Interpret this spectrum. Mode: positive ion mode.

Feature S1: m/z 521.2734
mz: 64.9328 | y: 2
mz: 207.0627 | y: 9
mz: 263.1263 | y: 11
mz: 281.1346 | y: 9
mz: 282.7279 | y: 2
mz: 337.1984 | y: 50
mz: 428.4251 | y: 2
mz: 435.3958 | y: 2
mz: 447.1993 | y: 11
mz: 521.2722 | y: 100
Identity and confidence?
C26H42NaO9+; most likely C26H42O9 as [M+Na]+. No structure assigned. (p = 0.79). Retention time: 6.1 min.
Fragment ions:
  m/z 207.0627 C9H12NaO4+
  m/z 263.1263 C13H20NaO4+
  m/z 337.1984 C17H30NaO5+
  m/z 447.1993 C22H32NaO8+ (loss of C4H10O)
  m/z 521.2722 C26H42NaO9+ (precursor)

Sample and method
Species: Aucuba japonica
Mass spectrometer: Orbitrap Fusion
Run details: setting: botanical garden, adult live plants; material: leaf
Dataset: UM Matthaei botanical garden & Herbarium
Keywords: Plant peptides
